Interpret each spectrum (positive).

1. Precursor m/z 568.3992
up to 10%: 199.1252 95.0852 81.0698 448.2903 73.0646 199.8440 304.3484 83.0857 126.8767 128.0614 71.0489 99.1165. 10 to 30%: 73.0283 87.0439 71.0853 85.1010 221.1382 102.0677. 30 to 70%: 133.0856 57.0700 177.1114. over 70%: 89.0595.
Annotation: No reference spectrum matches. No confident formula. Low-mass fragments fit 133.0856 C6H13O3+, 95.0852 C7H11+, 89.0595 C4H9O2+, 87.0439 C4H7O2+, 85.1010 C6H13+, 83.0857 C6H11+, 81.0698 C6H9+, 73.0646 C4H9O+, 73.0283 C3H5O2+, 71.0853 C5H11+, 57.0700 C4H9+. RT = 8.9 min

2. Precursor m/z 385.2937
up to 10%: 67.0541 [C5H7+] 245.2261 111.1168 [C8H15+] 109.1010 [C8H13+] 93.0695 [C7H9+] 107.0854 [C8H11+] 121.1009 [C9H13+] 133.1007 [C10H13+] 79.0540 [C6H7+] 57.0699 [C4H9+] 119.0853 [C9H11+] 91.0539 [C7H7+] 135.1163 [C10H15+] 91.0608 147.1172 165.1268 281.2475 123.1172 149.1320 163.1476. 10 to 30%: 69.0698 [C5H9+] 81.0697 [C6H9+] 95.0853 [C7H11+] 97.1012 [C7H13+] 55.0544 [C4H7+] 83.0854 [C6H11+] 263.2366 [C18H31O+ (loss of C4H10O4)]. over 70%: 87.0439 [C4H7O2+].
Annotation: Ion C22H41O5+, likely [M+H]+ of C22H40O5; structure open. RT = 7.6 min

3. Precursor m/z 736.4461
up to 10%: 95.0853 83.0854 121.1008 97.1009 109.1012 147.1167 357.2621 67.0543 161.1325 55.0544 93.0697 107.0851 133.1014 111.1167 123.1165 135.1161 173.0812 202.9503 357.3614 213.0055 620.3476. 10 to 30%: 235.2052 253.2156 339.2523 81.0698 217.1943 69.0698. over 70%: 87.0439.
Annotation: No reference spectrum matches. Formula candidates: C36H66NO14+ (100% of fragment height). Top candidate: [M+NH4]+ of C36H62O14. If C36H66NO14+: fragments: 357.2621 C20H37O5+, 339.2523 C20H35O4+, 253.2156 C16H29O2+, 235.2052 C16H27O+, 217.1943 C16H25+, 161.1325 C12H17+, 147.1167 C11H15+, 133.1014 C10H13+, 123.1165 C9H15+, 121.1008 C9H13+, 111.1167 C8H15+, 109.1012 C8H13+, 107.0851 C8H11+, 97.1009 C7H13+, 95.0853 C7H11+, 93.0697 C7H9+, 87.0439 C4H7O2+, 83.0854 C6H11+, 81.0698 C6H9+, 69.0698 C5H9+, 67.0543 C5H7+, 55.0544 C4H7+. RT = 6.7 min

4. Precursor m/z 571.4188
10 to 30%: 279.2308 [C18H31O2+] 107.0853 [C8H11+] 175.1481 [C13H19+] 137.0961 [C9H13O+] 121.1012 [C9H13+] 109.1009 [C8H13+] 105.0697 [C8H9+] 111.0440 [C6H7O2+] 55.0544 [C4H7+] 97.0645 [C6H9O+] 133.1010 [C10H13+] 517.3858 [C32H53O5+ (loss of 3 H2O)] 297.2416 [C18H33O3+] 69.0698 [C5H9+] 123.0803 [C8H11O+] 83.0851 [C6H11+] 535.3974 [C32H55O6+ (loss of 2 H2O)] 117.0695 [C9H9+]. 30 to 70%: 67.0542 [C5H7+] 81.0697 [C6H9+] 203.1428 [C14H19O+] 119.0852 [C9H11+] 95.0852 [C7H11+] 185.1319 [C14H17+] 79.0541 [C6H7+] 499.3759 [C32H51O4+ (loss of H8O4)]. over 70%: 221.1533 [C14H21O2+] 93.0697 [C7H9+].
Annotation: Ion C32H59O8+, likely [M+H]+ of C32H58O8; structure open. RT = 7.5 min

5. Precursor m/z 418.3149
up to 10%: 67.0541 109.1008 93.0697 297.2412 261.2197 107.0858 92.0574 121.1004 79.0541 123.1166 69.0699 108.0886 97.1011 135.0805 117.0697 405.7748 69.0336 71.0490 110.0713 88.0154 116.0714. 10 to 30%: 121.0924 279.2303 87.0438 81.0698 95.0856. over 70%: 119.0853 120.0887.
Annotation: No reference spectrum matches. No confident formula. Low-mass fragments fit 119.0853 C9H11+, 109.1008 C8H13+, 95.0856 C7H11+, 93.0697 C7H9+, 87.0438 C4H7O2+, 81.0698 C6H9+, 67.0541 C5H7+. RT = 6.6 min

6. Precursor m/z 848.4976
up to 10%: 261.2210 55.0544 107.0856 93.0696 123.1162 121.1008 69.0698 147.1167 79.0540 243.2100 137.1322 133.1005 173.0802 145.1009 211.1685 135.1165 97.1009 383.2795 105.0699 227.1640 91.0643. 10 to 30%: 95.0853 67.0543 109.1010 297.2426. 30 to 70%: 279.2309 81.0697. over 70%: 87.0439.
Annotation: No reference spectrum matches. No confident formula. Low-mass fragments fit 147.1167 C11H15+, 123.1162 C9H15+, 121.1008 C9H13+, 109.1010 C8H13+, 107.0856 C8H11+, 95.0853 C7H11+, 93.0696 C7H9+, 87.0439 C4H7O2+, 81.0697 C6H9+, 79.0540 C6H7+, 69.0698 C5H9+, 67.0543 C5H7+, 55.0544 C4H7+. RT = 7.3 min

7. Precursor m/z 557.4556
up to 10%: 221.1382 95.0851 [C7H11+] 119.0854 [C9H11+] 80.0543 93.0694 [C7H9+] 102.0671 69.0698 [C5H9+] 58.0414 199.1248 55.0545 [C4H7+] 79.0539 [C6H7+] 73.0647 [C4H9O+] 105.0698 [C8H9+] 155.0983 109.1008 [C8H13+] 175.0966 107.0854. 10 to 30%: 71.0854 [C5H11+] 177.1117 557.4569 [C36H61O4+ precursor] 87.0438 [C4H7O2+] 85.1010 [C6H13+] 73.0282 [C3H5O2+] 81.0696 [C6H9+] 67.0541 [C5H7+]. 30 to 70%: 133.0856 57.0700 [C4H9+]. over 70%: 89.0595.
Annotation: Ion formula probably C36H61O4+. This scan alone may not settle the call. RT = 9.0 min

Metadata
Source: Mus musculus
Acquired on: Q Exactive
Preparation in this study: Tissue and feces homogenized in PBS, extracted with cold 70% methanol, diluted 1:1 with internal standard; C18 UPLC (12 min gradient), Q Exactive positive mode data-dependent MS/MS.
Extract: 70% methanol
Genotype: heterozygous Baat knockout
Material: feces
Title: BAAT knockout mouse metabolome
Tags: Mouse, bile acid, BAAT
Accession: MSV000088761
